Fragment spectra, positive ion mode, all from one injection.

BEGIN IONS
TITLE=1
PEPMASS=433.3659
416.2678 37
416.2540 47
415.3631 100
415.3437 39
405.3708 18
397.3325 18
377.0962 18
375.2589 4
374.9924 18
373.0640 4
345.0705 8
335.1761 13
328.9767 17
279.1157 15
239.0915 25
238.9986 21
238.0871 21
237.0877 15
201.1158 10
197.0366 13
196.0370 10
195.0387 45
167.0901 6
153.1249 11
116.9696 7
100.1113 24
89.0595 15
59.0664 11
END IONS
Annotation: Mass differences fit CO to 405.3708. By mass alone: 100.1113 C6H14N+, 89.0595 C4H9O2+. Elutes at 3.6 min.

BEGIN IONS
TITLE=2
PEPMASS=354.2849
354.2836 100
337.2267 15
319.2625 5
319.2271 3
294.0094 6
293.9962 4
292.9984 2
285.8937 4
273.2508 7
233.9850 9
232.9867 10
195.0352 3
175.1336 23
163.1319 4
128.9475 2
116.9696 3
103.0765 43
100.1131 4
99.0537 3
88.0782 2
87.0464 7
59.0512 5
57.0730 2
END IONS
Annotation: Ion formula probably C17H40NO6+. This scan alone may not settle the call. Elutes at 3.5 min.

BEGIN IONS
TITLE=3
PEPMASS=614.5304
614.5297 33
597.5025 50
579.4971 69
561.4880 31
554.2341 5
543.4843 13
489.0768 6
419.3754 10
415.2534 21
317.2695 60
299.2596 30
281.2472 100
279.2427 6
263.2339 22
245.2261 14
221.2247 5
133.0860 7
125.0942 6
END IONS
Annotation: Likely formula C36H68O6 ([M+NH4]+, ion C36H72NO6+). Elutes at 3.4 min.
Peaks: 245.2261 = C18H29+; 281.2472 = C18H33O2+; 299.2596 = C18H35O3+; 317.2695 = C18H37O4+; 419.3754 = C24H51O5+; 561.4880 = C36H65O4+ loss of 2 H2O + NH3; 579.4971 = C36H67O5+ loss of H2O + NH3; 614.5297 = precursor

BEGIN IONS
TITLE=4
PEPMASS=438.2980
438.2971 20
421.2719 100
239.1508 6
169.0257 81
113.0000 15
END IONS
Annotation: Mass differences fit NH3 to 421.2719. Candidate ion formulas, none certain: C21H45NO6P+, score 0.67; C26H41NNaO3+, score 0.15. If C21H45NO6P+: fragment formulas: 421.2719 C21H42O6P+, 169.0257 C4H10O5P+, 113.0000 CH6O4P+. Elutes at 3.4 min.

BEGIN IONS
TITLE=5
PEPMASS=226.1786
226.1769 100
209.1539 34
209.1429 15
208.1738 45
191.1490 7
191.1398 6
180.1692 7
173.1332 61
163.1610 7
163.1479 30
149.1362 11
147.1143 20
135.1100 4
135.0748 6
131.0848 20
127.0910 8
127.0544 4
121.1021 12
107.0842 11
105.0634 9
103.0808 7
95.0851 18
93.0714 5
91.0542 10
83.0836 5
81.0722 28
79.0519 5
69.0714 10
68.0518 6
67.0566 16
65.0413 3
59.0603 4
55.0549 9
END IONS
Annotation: By mass alone: 163.1479 C12H19+, 95.0851 C7H11+. Elutes at 3.4 min.

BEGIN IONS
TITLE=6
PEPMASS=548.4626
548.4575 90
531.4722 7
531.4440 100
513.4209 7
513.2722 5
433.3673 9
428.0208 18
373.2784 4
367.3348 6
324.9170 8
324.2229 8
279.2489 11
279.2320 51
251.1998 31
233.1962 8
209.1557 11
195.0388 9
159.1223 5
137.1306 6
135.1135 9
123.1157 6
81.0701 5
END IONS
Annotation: Candidate ion formulas, none certain: C34H62NO4+, score 0.16. Elutes at 3.5 min.

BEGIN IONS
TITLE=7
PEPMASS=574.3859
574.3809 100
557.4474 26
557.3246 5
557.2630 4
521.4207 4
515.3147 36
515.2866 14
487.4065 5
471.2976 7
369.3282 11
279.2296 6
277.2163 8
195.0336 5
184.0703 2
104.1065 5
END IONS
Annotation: Ion formula probably C28H58NNaO7P+. This scan alone may not settle the call. Elutes at 3.4 min.

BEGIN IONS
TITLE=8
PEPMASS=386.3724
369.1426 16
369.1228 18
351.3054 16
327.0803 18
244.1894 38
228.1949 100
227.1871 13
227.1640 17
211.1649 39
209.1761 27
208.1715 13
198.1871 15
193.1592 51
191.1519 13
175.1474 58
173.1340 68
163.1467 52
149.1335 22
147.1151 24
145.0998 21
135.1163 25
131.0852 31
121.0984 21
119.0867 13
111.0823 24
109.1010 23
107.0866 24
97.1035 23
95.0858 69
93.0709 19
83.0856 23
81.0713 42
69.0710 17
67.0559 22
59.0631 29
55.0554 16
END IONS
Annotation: By mass alone: 149.1335 C11H17+, 135.1163 C10H15+, 131.0852 C10H11+, 109.1010 C8H13+, 107.0866 C8H11+, 95.0858 C7H11+, 93.0709 C7H9+, 83.0856 C6H11+. Elutes at 3.4 min.

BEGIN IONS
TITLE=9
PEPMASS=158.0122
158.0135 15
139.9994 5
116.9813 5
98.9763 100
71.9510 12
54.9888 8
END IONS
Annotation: Reads as inorganic or metal-containing ion. Elutes at 3.6 min.

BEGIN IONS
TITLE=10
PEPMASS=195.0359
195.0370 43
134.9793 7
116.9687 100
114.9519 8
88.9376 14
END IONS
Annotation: Reads as inorganic or metal-containing ion. Elutes at 3.4 min.

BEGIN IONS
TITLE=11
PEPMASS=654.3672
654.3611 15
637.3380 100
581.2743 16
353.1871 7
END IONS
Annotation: Candidate ion formulas, none certain: C28H57NNaO14+, score 0.18. Elutes at 3.5 min.

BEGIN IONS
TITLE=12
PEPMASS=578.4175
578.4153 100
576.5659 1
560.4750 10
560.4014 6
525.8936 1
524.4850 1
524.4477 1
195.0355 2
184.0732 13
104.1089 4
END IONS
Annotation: Ion formula probably C30H61NO7P+. This scan alone may not settle the call. Elutes at 3.5 min.

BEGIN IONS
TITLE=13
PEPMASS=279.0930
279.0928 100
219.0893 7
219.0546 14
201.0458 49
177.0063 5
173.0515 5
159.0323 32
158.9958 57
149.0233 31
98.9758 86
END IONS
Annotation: Composition C18H16OP+; not identified further. Much of the strong signal is not assigned to this ion. Elutes at 3.6 min.

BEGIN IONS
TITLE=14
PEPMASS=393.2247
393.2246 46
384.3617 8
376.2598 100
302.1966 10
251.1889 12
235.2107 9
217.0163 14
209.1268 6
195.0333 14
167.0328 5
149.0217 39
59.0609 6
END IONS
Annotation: Ion formula probably C22H33O6+. This scan alone may not settle the call. Much of the strong signal is not assigned to this ion. Elutes at 3.4 min.

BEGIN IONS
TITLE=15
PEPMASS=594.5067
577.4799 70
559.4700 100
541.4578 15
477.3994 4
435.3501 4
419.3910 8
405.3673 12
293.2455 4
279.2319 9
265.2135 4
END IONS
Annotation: Likely formula C36H64O5 ([M+NH4]+, ion C36H68NO5+). Elutes at 3.4 min.
Peaks: 279.2319 = C18H31O2+; 293.2455 = C19H33O2+; 419.3910 = C28H51O2+; 541.4578 = C36H61O3+ loss of 2 H2O + NH3; 559.4700 = C36H63O4+ loss of H2O + NH3; 577.4799 = C36H65O5+ loss of NH3

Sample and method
Organism or sample type: Homo sapiens
Study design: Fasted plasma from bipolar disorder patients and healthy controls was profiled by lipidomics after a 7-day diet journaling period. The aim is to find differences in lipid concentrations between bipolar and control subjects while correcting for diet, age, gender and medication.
Run details: clinical group: bipolar disorder (type I); method: positive mode QTOF; material: fasted plasma
Study: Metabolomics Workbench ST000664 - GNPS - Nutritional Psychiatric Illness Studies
Keywords: Metabolomics Workbench, ST000664, MS analysis
